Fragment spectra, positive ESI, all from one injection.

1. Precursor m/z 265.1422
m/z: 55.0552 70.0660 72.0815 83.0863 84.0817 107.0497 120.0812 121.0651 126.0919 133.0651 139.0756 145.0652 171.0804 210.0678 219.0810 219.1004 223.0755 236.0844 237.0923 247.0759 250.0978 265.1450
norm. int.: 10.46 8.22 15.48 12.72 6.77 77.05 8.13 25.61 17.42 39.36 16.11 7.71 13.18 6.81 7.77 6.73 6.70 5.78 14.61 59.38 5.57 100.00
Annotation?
Fragments with one fitting formula: 126.0919 C7H12NO+, 121.0651 C8H9O+, 120.0812 C8H10N+, 107.0497 C7H7O+, 84.0817 C5H10N+, 83.0863 C6H11+, 72.0815 C4H10N+, 70.0660 C4H8N+. It comes off at 2.9 min.

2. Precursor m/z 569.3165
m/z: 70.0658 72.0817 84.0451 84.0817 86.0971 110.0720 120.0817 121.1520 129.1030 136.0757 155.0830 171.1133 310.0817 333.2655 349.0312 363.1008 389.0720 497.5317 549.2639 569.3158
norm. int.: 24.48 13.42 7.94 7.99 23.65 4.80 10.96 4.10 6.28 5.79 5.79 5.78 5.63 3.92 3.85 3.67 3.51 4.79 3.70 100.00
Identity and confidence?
Fragments with one fitting formula: 171.1133 C8H15N2O2+, 129.1030 C6H13N2O+, 120.0817 C8H10N+, 110.0720 C5H8N3+, 86.0971 C5H12N+, 84.0817 C5H10N+, 84.0451 C4H6NO+, 70.0658 C4H8N+. Commonly read as 120.0817 (phenylalanine immonium), 110.0720 (histidine immonium), 86.0971 (leucine or isoleucine immonium), though other structures fit. It comes off at 2.7 min.

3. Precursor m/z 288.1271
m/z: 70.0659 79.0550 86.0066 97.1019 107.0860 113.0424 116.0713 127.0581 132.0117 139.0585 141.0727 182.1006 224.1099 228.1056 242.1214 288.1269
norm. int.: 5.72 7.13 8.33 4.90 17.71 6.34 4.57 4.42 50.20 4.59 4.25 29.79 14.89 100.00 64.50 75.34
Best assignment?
Ion C13H22NO4S+, likely [M+H]+ of C13H21NO4S; structure open. Class: Carboxylic acids and derivatives. Confidence 0.88. It comes off at 2.8 min.
Assigned peaks: m/z 288.1269 precursor | m/z 242.1214 C12H20NO2S+ | m/z 228.1056 C11H18NO2S+ | m/z 182.1006 C10H16NS+ | m/z 141.0727 C8H13S+ | m/z 139.0585 C8H11S+ | m/z 132.0117 C4H6NO2S+ | m/z 127.0581 C7H11S+ | m/z 116.0713 C5H10NO2+ | m/z 113.0424 C6H9S+ | m/z 107.0860 C8H11+ | m/z 97.1019 C7H13+ | m/z 86.0066 C3H4NS+ | m/z 79.0550 C6H7+ | m/z 70.0659 C4H8N+

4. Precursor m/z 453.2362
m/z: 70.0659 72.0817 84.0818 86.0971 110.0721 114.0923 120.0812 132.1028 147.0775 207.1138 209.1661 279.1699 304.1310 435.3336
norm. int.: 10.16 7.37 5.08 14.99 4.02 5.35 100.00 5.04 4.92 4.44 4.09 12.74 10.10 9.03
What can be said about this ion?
Fragments with one fitting formula: 132.1028 C6H14NO2+, 120.0812 C8H10N+, 114.0923 C6H12NO+, 86.0971 C5H12N+, 70.0659 C4H8N+. Commonly read as 120.0812 (phenylalanine immonium), though other structures fit. It comes off at 2.7 min.

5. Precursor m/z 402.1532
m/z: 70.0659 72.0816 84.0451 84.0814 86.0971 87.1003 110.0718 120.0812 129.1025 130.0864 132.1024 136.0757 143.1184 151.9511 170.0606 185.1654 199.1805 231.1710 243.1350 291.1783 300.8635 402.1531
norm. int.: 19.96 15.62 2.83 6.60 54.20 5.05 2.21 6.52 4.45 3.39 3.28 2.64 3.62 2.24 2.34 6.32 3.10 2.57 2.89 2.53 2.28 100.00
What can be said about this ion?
Fragments with one fitting formula: 143.1184 C7H15N2O+, 132.1024 C6H14NO2+, 130.0864 C6H12NO2+, 129.1025 C6H13N2O+, 120.0812 C8H10N+, 86.0971 C5H12N+, 84.0814 C5H10N+, 84.0451 C4H6NO+, 72.0816 C4H10N+, 70.0659 C4H8N+. Commonly read as 86.0971 (leucine or isoleucine immonium), 70.0659 (proline immonium), though other structures fit. It comes off at 2.7 min.

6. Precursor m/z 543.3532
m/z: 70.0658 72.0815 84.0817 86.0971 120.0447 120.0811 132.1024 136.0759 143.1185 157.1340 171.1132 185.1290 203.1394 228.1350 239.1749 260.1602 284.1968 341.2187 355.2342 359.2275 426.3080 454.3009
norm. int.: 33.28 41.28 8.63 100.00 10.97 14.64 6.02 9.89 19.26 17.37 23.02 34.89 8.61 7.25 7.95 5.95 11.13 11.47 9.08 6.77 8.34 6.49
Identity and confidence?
Fragments with one fitting formula: 171.1132 C8H15N2O2+, 157.1340 C8H17N2O+, 143.1185 C7H15N2O+, 136.0759 C8H10NO+, 132.1024 C6H14NO2+, 120.0811 C8H10N+, 86.0971 C5H12N+, 84.0817 C5H10N+, 72.0815 C4H10N+, 70.0658 C4H8N+. Commonly read as 86.0971 (leucine or isoleucine immonium), 70.0658 (proline immonium), though other structures fit. It comes off at 2.7 min.

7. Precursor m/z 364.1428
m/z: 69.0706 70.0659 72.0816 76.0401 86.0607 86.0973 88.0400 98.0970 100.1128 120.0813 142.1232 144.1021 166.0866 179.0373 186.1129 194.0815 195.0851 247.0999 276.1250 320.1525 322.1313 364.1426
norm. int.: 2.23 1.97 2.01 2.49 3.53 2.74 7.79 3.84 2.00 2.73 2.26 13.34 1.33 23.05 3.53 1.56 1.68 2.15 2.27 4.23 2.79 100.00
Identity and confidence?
Ion C18H23ClN3O3+, likely [M+H]+ of C18H22ClN3O3; structure open. Confidence 0.89. It comes off at 2.7 min.
Possible structures for C18H22ClN3O3 [M+H]+ (probability): CC(=O)N(CCCC(C)Nc1ccnc2cc(Cl)ccc12)CC(=O)O (in silico): 0.21 | other: 0.79
Assigned peaks: m/z 364.1426 precursor | m/z 320.1525 C17H23ClN3O+ | m/z 247.0999 C14H16ClN2+ | m/z 194.0815 C10H12NO3+ | m/z 186.1129 C9H16NO3+ | m/z 179.0373 C9H8ClN2+ | m/z 166.0866 C9H12NO2+ | m/z 144.1021 C7H14NO2+ | m/z 142.1232 C8H16NO+ | m/z 120.0813 C8H10N+ | m/z 100.1128 C6H14N+ | m/z 98.0970 C6H12N+ | m/z 88.0400 C3H6NO2+ | m/z 86.0973 C5H12N+ | m/z 86.0607 C4H8NO+ | m/z 76.0401 C2H6NO2+ | m/z 72.0816 C4H10N+ | m/z 70.0659 C4H8N+ | m/z 69.0706 C5H9+

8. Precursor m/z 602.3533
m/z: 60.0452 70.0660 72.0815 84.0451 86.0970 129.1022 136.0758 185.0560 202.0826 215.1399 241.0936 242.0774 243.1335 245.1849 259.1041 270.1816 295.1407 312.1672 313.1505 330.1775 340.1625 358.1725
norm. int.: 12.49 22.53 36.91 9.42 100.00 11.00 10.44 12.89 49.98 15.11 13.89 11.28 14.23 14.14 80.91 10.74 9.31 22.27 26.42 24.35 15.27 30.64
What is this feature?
Fragments with one fitting formula: 136.0758 C8H10NO+, 86.0970 C5H12N+, 84.0451 C4H6NO+, 72.0815 C4H10N+, 70.0660 C4H8N+, 60.0452 C2H6NO+. Commonly read as 86.0970 (leucine or isoleucine immonium), 70.0660 (proline immonium), though other structures fit. It comes off at 2.7 min.

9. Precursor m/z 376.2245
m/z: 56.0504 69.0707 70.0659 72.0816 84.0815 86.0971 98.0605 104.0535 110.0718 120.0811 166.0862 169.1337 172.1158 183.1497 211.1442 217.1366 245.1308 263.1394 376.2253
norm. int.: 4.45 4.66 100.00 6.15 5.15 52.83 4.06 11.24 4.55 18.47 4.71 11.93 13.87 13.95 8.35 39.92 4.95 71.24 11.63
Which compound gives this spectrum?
Ion C20H30N3O4+, likely [M+H]+ of C20H29N3O4; structure open. Confidence 0.76. It comes off at 2.8 min.
Assigned peaks: m/z 376.2253 precursor | m/z 263.1394 C14H19N2O3+ | m/z 211.1442 C11H19N2O2+ | m/z 183.1497 C10H19N2O+ | m/z 169.1337 C9H17N2O+ | m/z 166.0862 C9H12NO2+ | m/z 120.0811 C8H10N+ | m/z 110.0718 C5H8N3+ | m/z 98.0605 C5H8NO+ | m/z 86.0971 C5H12N+ | m/z 84.0815 C5H10N+ | m/z 72.0816 C4H10N+ | m/z 70.0659 C4H8N+ | m/z 69.0707 C5H9+ | m/z 56.0504 C3H6N+

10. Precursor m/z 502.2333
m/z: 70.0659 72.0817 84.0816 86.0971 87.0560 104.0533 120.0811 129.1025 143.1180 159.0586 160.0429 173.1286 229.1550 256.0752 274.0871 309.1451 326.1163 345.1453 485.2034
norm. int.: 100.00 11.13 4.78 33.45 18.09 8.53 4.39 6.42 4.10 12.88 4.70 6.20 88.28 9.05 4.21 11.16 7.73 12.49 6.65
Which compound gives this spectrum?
Ion C21H36N5O7S+, likely [M+H]+ of C21H35N5O7S; structure open. Class: Polypeptides. Confidence 0.90. It comes off at 2.9 min.
Assigned peaks: m/z 309.1451 C15H21N2O5+ | m/z 229.1550 C11H21N2O3+ | m/z 173.1286 C8H17N2O2+ | m/z 160.0429 C6H10NO2S+ | m/z 159.0586 C6H11N2OS+ | m/z 143.1180 C7H15N2O+ | m/z 129.1025 C6H13N2O+ | m/z 120.0811 C8H10N+ | m/z 104.0533 C4H10NS+ | m/z 87.0560 C3H7N2O+ | m/z 86.0971 C5H12N+ | m/z 84.0816 C5H10N+ | m/z 72.0817 C4H10N+ | m/z 70.0659 C4H8N+

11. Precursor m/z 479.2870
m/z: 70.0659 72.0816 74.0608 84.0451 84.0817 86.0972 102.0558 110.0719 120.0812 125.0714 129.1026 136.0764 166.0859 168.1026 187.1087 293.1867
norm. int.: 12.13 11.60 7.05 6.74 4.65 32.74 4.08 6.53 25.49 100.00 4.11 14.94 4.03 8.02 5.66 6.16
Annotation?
Ranked ion formulas (unconfirmed): C24H39N4O6+ (score 0.14, explains 97%). Fragments with one fitting formula: 136.0764 C8H10NO+, 125.0714 C6H9N2O+, 120.0812 C8H10N+, 110.0719 C5H8N3+, 86.0972 C5H12N+, 84.0451 C4H6NO+, 74.0608 C3H8NO+, 72.0816 C4H10N+, 70.0659 C4H8N+. Commonly read as 120.0812 (phenylalanine immonium), 86.0972 (leucine or isoleucine immonium), though other structures fit. It comes off at 2.9 min.

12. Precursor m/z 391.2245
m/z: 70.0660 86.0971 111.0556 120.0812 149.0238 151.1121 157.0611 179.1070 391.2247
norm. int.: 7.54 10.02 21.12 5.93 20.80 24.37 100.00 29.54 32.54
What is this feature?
Ranked ion formulas (unconfirmed): C21H31N2O5+ (score 0.11, explains 90%). Fragments with one fitting formula: 157.0611 C6H9N2O3+, 151.1121 C10H15O+, 120.0812 C8H10N+, 111.0556 C5H7N2O+, 86.0971 C5H12N+, 70.0660 C4H8N+. It comes off at 2.8 min.

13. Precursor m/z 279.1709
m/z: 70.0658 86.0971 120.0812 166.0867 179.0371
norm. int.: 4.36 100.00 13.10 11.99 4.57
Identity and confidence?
Tentatively H-Leu-Phe-OH, CC(C)CC(N)C(=O)NC(Cc1ccccc1)C(=O)O or a related isomer (C15H22N2O3, [M+H]+). Class: Carboxylic acids and derivatives. Confidence 0.52. It comes off at 2.9 min.
Possible structures for C15H22N2O3 [M+H]+ (probability): H-Leu-Phe-OH, CC(C)CC(N)C(=O)NC(Cc1ccccc1)C(=O)O: 0.52 | H-Ile-Phe, CCC(C)C(N)C(=O)NC(Cc1ccccc1)C(=O)O: 0.06 | other: 0.42
Assigned peaks: m/z 166.0867 C9H12NO2+ | m/z 120.0812 C8H10N+ | m/z 86.0971 C5H12N+ | m/z 70.0658 C4H8N+

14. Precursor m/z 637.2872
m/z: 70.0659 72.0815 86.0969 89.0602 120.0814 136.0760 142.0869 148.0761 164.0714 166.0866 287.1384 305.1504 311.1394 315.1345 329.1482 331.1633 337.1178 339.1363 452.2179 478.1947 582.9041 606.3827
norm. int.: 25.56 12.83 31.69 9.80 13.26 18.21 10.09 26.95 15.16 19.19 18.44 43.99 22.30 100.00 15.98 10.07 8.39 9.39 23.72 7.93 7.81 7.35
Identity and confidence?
Tentative composition C33H41N4O9+. Confidence 0.53. It comes off at 2.8 min.
Assigned peaks: m/z 452.2179 C25H30N3O5+ | m/z 339.1363 C19H19N2O4+ | m/z 329.1482 C15H23NO7+• | m/z 315.1345 C17H19N2O4+ | m/z 311.1394 C18H19N2O3+ | m/z 305.1504 C16H21N2O4+ | m/z 287.1384 C13H21NO6+• | m/z 166.0866 C9H12NO2+ | m/z 164.0714 C9H10NO2+ | m/z 148.0761 C9H10NO+ | m/z 142.0869 C7H12NO2+ | m/z 136.0760 C8H10NO+ | m/z 120.0814 C8H10N+ | m/z 86.0969 C5H12N+ | m/z 72.0815 C4H10N+ | m/z 70.0659 C4H8N+

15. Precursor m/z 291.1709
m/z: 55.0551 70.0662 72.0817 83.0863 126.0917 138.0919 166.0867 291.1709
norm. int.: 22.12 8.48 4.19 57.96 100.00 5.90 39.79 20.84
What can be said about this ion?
Tentative composition C16H23N2O3+. Confidence 0.68. It comes off at 2.8 min.
Assigned peaks: m/z 291.1709 precursor | m/z 166.0867 C9H12NO2+ | m/z 138.0919 C8H12NO+ | m/z 126.0917 C7H12NO+ | m/z 83.0863 C6H11+ | m/z 72.0817 C4H10N+ | m/z 70.0662 C4H8N+ | m/z 55.0551 C4H7+

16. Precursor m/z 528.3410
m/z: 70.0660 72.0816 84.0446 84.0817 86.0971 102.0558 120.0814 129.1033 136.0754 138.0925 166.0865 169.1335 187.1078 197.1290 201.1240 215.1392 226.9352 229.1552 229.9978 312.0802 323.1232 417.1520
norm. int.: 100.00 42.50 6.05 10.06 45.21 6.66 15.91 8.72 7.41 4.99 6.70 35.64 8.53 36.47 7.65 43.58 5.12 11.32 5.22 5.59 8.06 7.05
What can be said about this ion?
Tentative composition C25H46N5O7+. This scan alone may not settle the call. Confidence 0.51. It comes off at 2.7 min.
Assigned peaks: m/z 229.1552 C11H21N2O3+ | m/z 215.1392 C10H19N2O3+ | m/z 201.1240 C9H17N2O3+ | m/z 197.1290 C10H17N2O2+ | m/z 187.1078 C8H15N2O3+ | m/z 169.1335 C9H17N2O+ | m/z 166.0865 C9H12NO2+ | m/z 138.0925 C8H12NO+ | m/z 136.0754 C8H10NO+ | m/z 129.1033 C6H13N2O+ | m/z 120.0814 C8H10N+ | m/z 102.0558 C4H8NO2+ | m/z 86.0971 C5H12N+ | m/z 84.0817 C5H10N+ | m/z 84.0446 C4H6NO+ | m/z 72.0816 C4H10N+ | m/z 70.0660 C4H8N+

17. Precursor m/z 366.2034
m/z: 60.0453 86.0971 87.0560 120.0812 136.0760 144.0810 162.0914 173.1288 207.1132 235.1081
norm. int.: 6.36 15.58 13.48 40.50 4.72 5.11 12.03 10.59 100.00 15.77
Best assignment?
Ion C18H28N3O5+, likely [M+H]+ of C18H27N3O5; structure open. Class: Polypeptides. Confidence 0.99. It comes off at 2.7 min.
Possible structures for C18H27N3O5 [M+H]+ (probability): Ser-Phe-Leu, CC(C)CC(NC(=O)C(Cc1ccccc1)NC(=O)C(N)CO)C(=O)O: 0.20 | Ser-Phe-Ile, CCC(C)C(NC(=O)C(Cc1ccccc1)NC(=O)C(N)CO)C(=O)O: 0.14 | other: 0.66
Assigned peaks: m/z 235.1081 C12H15N2O3+ | m/z 207.1132 C11H15N2O2+ | m/z 173.1288 C8H17N2O2+ | m/z 162.0914 C10H12NO+ | m/z 144.0810 C10H10N+ | m/z 136.0760 C8H10NO+ | m/z 120.0812 C8H10N+ | m/z 87.0560 C3H7N2O+ | m/z 86.0971 C5H12N+ | m/z 60.0453 C2H6NO+

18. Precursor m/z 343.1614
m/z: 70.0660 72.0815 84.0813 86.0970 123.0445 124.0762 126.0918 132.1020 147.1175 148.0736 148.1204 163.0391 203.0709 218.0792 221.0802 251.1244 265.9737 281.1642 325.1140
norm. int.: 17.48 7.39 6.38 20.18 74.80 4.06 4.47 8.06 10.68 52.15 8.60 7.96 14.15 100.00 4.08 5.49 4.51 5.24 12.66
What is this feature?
Ranked ion formulas (unconfirmed): C14H23N4O6+ (score 0.26, explains 85%). Fragments with one fitting formula: 132.1020 C6H14NO2+, 123.0445 C7H7O2+, 86.0970 C5H12N+, 84.0813 C5H10N+, 72.0815 C4H10N+, 70.0660 C4H8N+. Commonly read as 86.0970 (leucine or isoleucine immonium), 70.0660 (proline immonium), though other structures fit. It comes off at 2.9 min.

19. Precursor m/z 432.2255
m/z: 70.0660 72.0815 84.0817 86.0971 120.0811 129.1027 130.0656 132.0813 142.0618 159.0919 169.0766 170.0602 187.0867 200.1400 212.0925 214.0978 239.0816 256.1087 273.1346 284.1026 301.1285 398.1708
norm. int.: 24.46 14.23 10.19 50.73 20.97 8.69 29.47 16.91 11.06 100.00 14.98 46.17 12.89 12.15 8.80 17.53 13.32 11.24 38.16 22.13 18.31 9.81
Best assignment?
Tentatively CC(C)CC(NC(=O)C(Cc1c[nH]c2ccccc12)NC(=O)C(N)CC(N)=O)C(=O)O or a related isomer (C21H29N5O5, [M+H]+). Class: Polypeptides. Confidence 0.51. It comes off at 2.8 min.
Assigned peaks: m/z 273.1346 C14H17N4O2+ | m/z 256.1087 C14H14N3O2+ | m/z 239.0816 C14H11N2O2+ | m/z 214.0978 C12H12N3O+ | m/z 212.0925 C10H14NO4+ | m/z 200.1400 C9H18N3O2+ | m/z 187.0867 C11H11N2O+ | m/z 170.0602 C11H8NO+ | m/z 169.0766 C11H9N2+ | m/z 159.0919 C10H11N2+ | m/z 142.0618 C5H8N3O2+ | m/z 132.0813 C9H10N+ | m/z 130.0656 C9H8N+ | m/z 129.1027 C6H13N2O+ | m/z 120.0811 C8H10N+ | m/z 86.0971 C5H12N+ | m/z 84.0817 C5H10N+ | m/z 72.0815 C4H10N+ | m/z 70.0660 C4H8N+

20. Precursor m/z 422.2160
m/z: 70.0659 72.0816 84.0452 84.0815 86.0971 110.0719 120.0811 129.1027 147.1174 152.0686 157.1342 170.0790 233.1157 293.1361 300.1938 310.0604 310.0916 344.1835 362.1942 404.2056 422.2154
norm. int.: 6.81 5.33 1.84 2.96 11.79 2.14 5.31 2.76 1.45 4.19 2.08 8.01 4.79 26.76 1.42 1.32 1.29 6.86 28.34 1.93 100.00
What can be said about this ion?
Ranked ion formulas (unconfirmed): C20H33NNaO7+ (score 0.10, explains 87%). Fragments with one fitting formula: 157.1342 C8H17N2O+, 147.1174 C11H15+, 129.1027 C6H13N2O+, 120.0811 C8H10N+, 110.0719 C5H8N3+, 86.0971 C5H12N+, 84.0815 C5H10N+, 84.0452 C4H6NO+, 72.0816 C4H10N+, 70.0659 C4H8N+. Commonly read as 120.0811 (phenylalanine immonium), 86.0971 (leucine or isoleucine immonium), 70.0659 (proline immonium), though other structures fit. It comes off at 2.7 min.

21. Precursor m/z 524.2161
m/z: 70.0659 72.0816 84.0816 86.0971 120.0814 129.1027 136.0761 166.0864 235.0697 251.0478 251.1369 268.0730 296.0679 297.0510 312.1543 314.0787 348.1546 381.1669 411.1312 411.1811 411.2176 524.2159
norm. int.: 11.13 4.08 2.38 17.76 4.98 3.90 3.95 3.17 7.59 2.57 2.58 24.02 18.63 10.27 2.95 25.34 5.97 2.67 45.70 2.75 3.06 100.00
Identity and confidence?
Ion C21H35N5NaO7S+, likely [M+Na]+ of C21H35N5O7S; structure open. Class: Polypeptides. This ion alone may not settle the call. Confidence 0.85. It comes off at 2.9 min.
Assigned peaks: m/z 524.2159 precursor | m/z 411.1312 C15H24N4NaO6S+ | m/z 297.0510 C7H13N4O7S+ | m/z 251.1369 C11H20N2NaO3+ | m/z 235.0697 C9H12N2NaO4+ | m/z 166.0864 C9H12NO2+ | m/z 136.0761 C8H10NO+ | m/z 129.1027 C6H13N2O+ | m/z 120.0814 C8H10N+ | m/z 86.0971 C5H12N+ | m/z 84.0816 C5H10N+ | m/z 72.0816 C4H10N+ | m/z 70.0659 C4H8N+

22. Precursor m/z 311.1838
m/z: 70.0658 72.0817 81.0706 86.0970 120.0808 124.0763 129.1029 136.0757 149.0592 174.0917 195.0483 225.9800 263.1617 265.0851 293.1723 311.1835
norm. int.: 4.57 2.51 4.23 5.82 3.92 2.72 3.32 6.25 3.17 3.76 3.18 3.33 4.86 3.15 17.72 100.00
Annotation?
Ranked ion formulas (unconfirmed): C13H23N6O3+ (score 0.34, explains 78%). Fragments with one fitting formula: 129.1029 C6H13N2O+, 124.0763 C7H10NO+, 120.0808 C8H10N+, 86.0970 C5H12N+, 81.0706 C6H9+, 70.0658 C4H8N+. Commonly read as 120.0808 (phenylalanine immonium), 86.0970 (leucine or isoleucine immonium), 70.0658 (proline immonium), though other structures fit. It comes off at 2.8 min.

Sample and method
Sample origin: Homo sapiens
Instrument: Q Exactive
Clinical group: rheumatoid arthritis
Method: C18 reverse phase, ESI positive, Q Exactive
Treatment: anti-inflammatory diet
Material: feces
Time: visit T3
Extract: methanol-water (1:1)
Project: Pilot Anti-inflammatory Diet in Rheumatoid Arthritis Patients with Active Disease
Tags: rheumatoid arthritis, diet
MassIVE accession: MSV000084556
